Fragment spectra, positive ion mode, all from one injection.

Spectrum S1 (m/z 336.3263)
strong (>30%): 336.3265 [C22H42NO+ (precursor)]
medium (5-30%): 57.0704 [C4H9+] 69.0702 [C5H9+] 83.0857 [C6H11+] 95.0856 [C7H11+] 81.0702 [C6H9+] 97.0650 [C6H9O+] 115.0755 109.1014 [C8H13+] 123.0809 [C8H11O+] 256.2640 [C16H34NO+ (C6H8 lost)] 67.0547 [C5H7+] 184.8895 97.1014 [C7H13+]
Call: Tentative composition C22H42NO+. Estimated probability 0.53. RT = 7.4 min

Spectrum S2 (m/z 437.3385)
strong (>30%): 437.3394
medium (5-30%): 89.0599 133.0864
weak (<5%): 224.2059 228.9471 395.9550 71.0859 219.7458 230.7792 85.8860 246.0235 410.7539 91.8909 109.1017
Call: The ion is C28H46NaO2+. Another ion of the same compound would help confirm this. RT = 7.4 min

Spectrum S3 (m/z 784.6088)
strong (>30%): 357.2792 [C24H37O2+]
medium (5-30%): 358.2828 339.2687 [C24H35O+] 91.8881 147.1171 [C11H15+] 215.1799 [C16H23+] 693.0458 135.1169 [C10H15+] 221.1535 [C14H21O2+] 353.1422 121.1014 [C9H13+] 81.0701 [C6H9+] 211.1489 [C16H19+] 107.0858 [C8H11+]
Call: Tentative composition C48H82NO7+. Estimated probability 0.54. RT = 7.5 min.
Ranked candidates for C48H78O7 [M+NH4]+: 15% CC(CCC(=O)O)C1CCC2C3C(O)CC4CC(OC(=O)CCC(C)C5CCC6C7CCC8CC(O)CCC8(C)C7CC(O)C56C)CCC4(C)C3CCC12C; 12% CC(CCC(=O)OC1CCC2(C)C(C1)CC(O)C1C2CCC2(C)C(C(C)CCC(=O)O)CCC12)C1CCC2C3C(O)CC4CC(O)CCC4(C)C3CCC12C; 3% CC(CCC(=O)OC(=O)CCC(C)C1CCC2C3C(O)CC4CC(O)CCC4(C)C3CCC12C)C1CCC2C3C(O)CC4CC(O)CCC4(C)C3CCC12C; 70% something else

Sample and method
Organism or sample type: Homo sapiens
MS platform: Q Exactive
Preparation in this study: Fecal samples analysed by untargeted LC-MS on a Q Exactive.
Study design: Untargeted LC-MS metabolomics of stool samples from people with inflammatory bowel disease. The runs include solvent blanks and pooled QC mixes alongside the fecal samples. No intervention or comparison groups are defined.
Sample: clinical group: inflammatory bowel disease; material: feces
Data set: IBD Stool Samples Metabolomics
Accession: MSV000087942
